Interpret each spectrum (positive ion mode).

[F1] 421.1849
	107.0493 / 0.09 C7H7O+
	121.0650 / 0.09 C8H9O+
	123.0439 / 0.16 C7H7O2+
	137.0597 / 0.27 C8H9O2+
	147.0442 / 0.25 C9H7O2+
	147.0800 / 0.08 C10H11O+
	149.0596 / 0.18 C9H9O2+
	153.0548 / 0.29 C8H9O3+
	157.0652 / 0.10 C11H9O+
	167.0705 / 0.80 C9H11O3+
	175.0755 / 1.00 C11H11O2+
	179.0707 / 0.09 C10H11O3+
	180.0780 / 0.08
	181.0863 / 0.67 C10H13O3+
	193.0863 / 0.10 C11H13O3+
	219.0658 / 0.21 C12H11O4+
	247.0269 / 0.34
	269.0811 / 0.21
	301.1073 / 0.16 C17H17O5+
	346.1400 / 0.21 C19H22O6+•
	347.1479 / 0.30 C19H23O6+
	421.1885 / 0.09 C22H29O8+ precursor
Which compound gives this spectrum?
C22H29O8+; most likely C22H28O8 as [M+H]+. No structure assigned. Confidence 0.82. Observed at 161 s.

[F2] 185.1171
	56.9653 / 0.20
	71.0494 / 0.43 C4H7O+
	81.0699 / 0.32 C6H9+
	85.0285 / 0.09 C4H5O2+
	95.0855 / 0.22 C7H11+
	97.0649 / 0.21 C6H9O+
	107.0854 / 0.15 C8H11+
	113.0597 / 0.08 C6H9O2+
	114.0552 / 0.09
	121.1012 / 0.91 C9H13+
	123.1170 / 0.36 C9H15+
	125.0597 / 0.79 C7H9O2+
	125.0961 / 0.29 C8H13O+
	139.1118 / 0.47 C9H15O+
	142.1227 / 0.09
	143.0853 / 0.07
	153.0546 / 1.00
	154.0629 / 0.38
	156.0292 / 0.40
	157.1016 / 0.21
	167.1066 / 0.40 C10H15O2+
	185.1161 / 0.18 C10H17O3+ precursor
Annotation?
C10H17O3+; most likely C10H16O3 as [M+H]+. No structure assigned. Confidence 0.91. Observed at 156 s.

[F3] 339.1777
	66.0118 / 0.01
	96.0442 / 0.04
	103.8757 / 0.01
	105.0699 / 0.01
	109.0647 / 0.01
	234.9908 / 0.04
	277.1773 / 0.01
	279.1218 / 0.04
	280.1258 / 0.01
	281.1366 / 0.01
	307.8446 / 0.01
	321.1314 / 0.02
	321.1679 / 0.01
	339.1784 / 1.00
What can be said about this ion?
Losses from the precursor: H2O to 321.1679. By mass alone: 105.0699 C8H9+. Observed at 159 s.

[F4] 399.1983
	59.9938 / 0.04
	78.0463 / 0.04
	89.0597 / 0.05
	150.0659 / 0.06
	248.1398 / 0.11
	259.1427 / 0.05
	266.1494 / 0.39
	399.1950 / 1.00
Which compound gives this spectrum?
By mass alone: 89.0597 C4H9O2+. Observed at 157 s.

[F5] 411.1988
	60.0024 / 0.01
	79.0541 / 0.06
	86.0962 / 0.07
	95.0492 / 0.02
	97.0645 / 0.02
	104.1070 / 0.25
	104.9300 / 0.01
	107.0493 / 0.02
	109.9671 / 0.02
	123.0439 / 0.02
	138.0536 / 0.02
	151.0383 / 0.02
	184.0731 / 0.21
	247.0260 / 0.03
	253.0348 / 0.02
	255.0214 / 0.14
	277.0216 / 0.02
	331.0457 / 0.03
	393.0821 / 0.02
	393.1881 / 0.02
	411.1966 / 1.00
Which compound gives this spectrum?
By mass alone: 107.0493 C7H7O+, 104.1070 C5H14NO+, 95.0492 C6H7O+, 86.0962 C5H12N+, 79.0541 C6H7+. Commonly read as 104.1070 (choline), though other structures fit. Observed at 162 s.

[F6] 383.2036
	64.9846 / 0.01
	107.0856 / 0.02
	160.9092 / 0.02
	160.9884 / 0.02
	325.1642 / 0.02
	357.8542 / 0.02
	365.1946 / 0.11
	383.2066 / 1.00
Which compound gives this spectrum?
Formula candidates: C18H32NaO7+ (54% of fragment height). The first would be C18H32O7 as [M+Na]+. Under C18H32NaO7+: peaks explained: 365.1946 C18H30NaO6+, 107.0856 C8H11+. Losses from the precursor: H2O to 365.1946. Observed at 155 s.

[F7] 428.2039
	60.0811 / 0.05 C3H10N+
	86.0965 / 0.14 C5H12N+
	89.0596 / 0.02
	97.1012 / 0.02
	103.0389 / 0.02
	104.1070 / 0.76 C5H14NO+
	105.1104 / 0.02
	125.0000 / 0.06 C2H6O4P+
	125.0960 / 0.02
	133.0860 / 0.02
	184.0734 / 1.00 C5H15NO4P+
	185.0770 / 0.02
	245.1380 / 0.02
	410.1928 / 0.04 C17H33NO8P+
	428.2028 / 0.12 C17H35NO9P+ precursor
Identity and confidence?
Likely the lipid LPC 9:1;O2 (C17H34NO9P, [M+H]+). Confidence 0.78. Observed at 160 s.

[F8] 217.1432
	55.0184 / 0.04 C3H3O+
	55.0547 / 0.65 C4H7+
	57.0340 / 0.29 C3H5O+
	62.0603 / 0.04
	67.0545 / 0.18 C5H7+
	69.0702 / 0.12 C5H9+
	79.0544 / 0.38 C6H7+
	81.0700 / 0.23 C6H9+
	83.0492 / 0.05 C5H7O+
	83.0857 / 0.43 C6H11+
	97.1012 / 1.00 C7H13+
	105.0696 / 0.03
	107.0855 / 0.44 C8H11+
	125.0962 / 0.53 C8H13O+
	136.9042 / 0.09
	143.1068 / 0.04 C8H15O2+
	157.1019 / 0.03
	171.1168 / 0.04
	189.0559 / 0.03
	189.0912 / 0.04
	199.1119 / 0.09
	217.1431 / 0.89 C11H21O4+ precursor
Identity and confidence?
A weak lead: MG 8:0;O, C11H22O5, [M+H-H2O]+. Confidence 0.62. Observed at 156 s.

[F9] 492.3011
	59.0497 / 0.01
	69.0338 / 0.03
	73.0287 / 0.06 C3H5O2+
	73.0651 / 0.04
	85.0283 / 0.01
	87.0441 / 1.00 C4H7O2+
	89.0597 / 0.28 C4H9O2+
	95.0492 / 0.03
	113.0596 / 0.17 C6H9O2+
	117.0908 / 0.04
	131.0704 / 0.12 C6H11O3+
	133.0859 / 0.15 C6H13O3+
	139.0755 / 0.01
	157.0865 / 0.04 C8H13O3+
	175.0964 / 0.05 C8H15O4+
	177.1121 / 0.03
	219.1237 / 0.01
	447.3471 / 0.02
What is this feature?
[M+NH4]+ of C20H42O12; a weak lead is OCCOCCOCCOCCOCCOOCCOCCOCCOCCOCCO or something close to it. Likely class: Organooxygen compounds. Confidence 0.52. Observed at 158 s.
Ranked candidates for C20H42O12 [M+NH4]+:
  OCCOCCOCCOCCOCCOOCCOCCOCCOCCOCCO 0.20
  something else 0.80

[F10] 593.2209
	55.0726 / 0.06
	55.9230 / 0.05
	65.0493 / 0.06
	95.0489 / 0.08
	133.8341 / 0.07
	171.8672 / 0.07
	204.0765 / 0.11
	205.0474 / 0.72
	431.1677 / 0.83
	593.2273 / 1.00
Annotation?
Formula candidates: C27H38NaO13+ (65% of fragment height). Losses from the precursor: C6H10O5 to 431.1677. Observed at 154 s.

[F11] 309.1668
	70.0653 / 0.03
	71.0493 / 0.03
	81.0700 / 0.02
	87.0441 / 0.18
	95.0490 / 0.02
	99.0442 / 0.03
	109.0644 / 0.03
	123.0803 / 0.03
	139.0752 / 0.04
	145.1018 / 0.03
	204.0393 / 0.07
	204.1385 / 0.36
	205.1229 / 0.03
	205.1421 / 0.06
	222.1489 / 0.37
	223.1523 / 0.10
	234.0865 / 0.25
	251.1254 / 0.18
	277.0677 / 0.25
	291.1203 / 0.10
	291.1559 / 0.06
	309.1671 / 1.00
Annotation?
Ion formula probably C15H26NaO5+. Observed at 161 s.

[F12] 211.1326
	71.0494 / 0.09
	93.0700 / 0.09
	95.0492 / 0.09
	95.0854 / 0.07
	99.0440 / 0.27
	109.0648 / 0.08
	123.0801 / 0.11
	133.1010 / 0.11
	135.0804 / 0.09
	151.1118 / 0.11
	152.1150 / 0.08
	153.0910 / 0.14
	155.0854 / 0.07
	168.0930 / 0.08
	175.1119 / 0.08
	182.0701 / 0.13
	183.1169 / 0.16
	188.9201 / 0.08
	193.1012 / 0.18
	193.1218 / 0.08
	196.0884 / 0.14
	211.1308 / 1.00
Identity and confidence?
Losses from the precursor: H2O to 193.1218, 2 H2O to 175.1119, C2H4O2 to 151.1118. By mass alone: 151.1118 C10H15O+, 133.1010 C10H13+, 95.0854 C7H11+, 95.0492 C6H7O+, 93.0700 C7H9+, 71.0494 C4H7O+. Observed at 153 s.

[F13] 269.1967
	70.0654 / 1.00 C4H8N+
	109.0645 / 0.01
	112.0869 / 0.73 C5H10N3+
	113.0902 / 0.01
	209.0816 / 0.01
	210.1182 / 0.05
	250.1484 / 0.02
	251.0907 / 0.07
	251.1257 / 0.04
	269.1973 / 0.17 C13H25N4O2+ precursor
Annotation?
Ion formula probably C13H25N4O2+. Confidence 0.71. Observed at 155 s.

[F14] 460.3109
	87.0440 / 0.04 C4H7O2+
	89.0598 / 1.00 C4H9O2+
	90.0630 / 0.02
	107.0700 / 0.02
	131.0701 / 0.02
	133.0859 / 0.74 C6H13O3+
	134.0894 / 0.02
	177.1122 / 0.22 C8H17O4+
	221.1385 / 0.04
	239.1469 / 0.01
	283.1757 / 0.01
	327.2010 / 0.02
	371.2276 / 0.02
	415.2536 / 0.17 C18H39O10+
	416.2562 / 0.02
	447.3459 / 0.02
	460.3104 / 0.04 C20H46NO10+ precursor
What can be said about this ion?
[M+NH4]+ of C20H42O10; best candidate, uncertain: PEG-10EO, CCOCCOCCOCCOCCOCCOCCOCCOCCOCCO. Likely class: Organooxygen compounds. Confidence 0.55. Observed at 157 s.
Ranked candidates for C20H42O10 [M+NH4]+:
  PEG-10EO, CCOCCOCCOCCOCCOCCOCCOCCOCCOCCO 0.55
  something else 0.45

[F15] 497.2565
	151.0389 / 0.01
	192.7681 / 0.01
	374.0655 / 0.01
	479.2465 / 0.60 C20H40NaO11+
	480.2523 / 0.07
	497.2571 / 1.00 C20H42NaO12+ precursor
Which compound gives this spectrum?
[M+Na]+ of C20H42O12; a weak lead is OCCOCCOCCOCCOCCOOCCOCCOCCOCCOCCO or something close to it. Likely class: Organooxygen compounds. This ion alone may not settle the call. Confidence 0.52. Observed at 157 s.

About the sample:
Acquired on: Q Exactive
Study design: Study assesses how swabs used for collecting fecal samples affect LC-MS metabolomics. Swab types S1, S2 and S3 were extracted with water, ethanol or methanol at different concentrations, alongside swab-free blanks and fecal dilution series.
Method: C18 RP-UHPLC Q Exactive positive
Run type: blank
Title: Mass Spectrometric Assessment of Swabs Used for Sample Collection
Keywords: Swab, metabolomics, GNPS, feces
Repository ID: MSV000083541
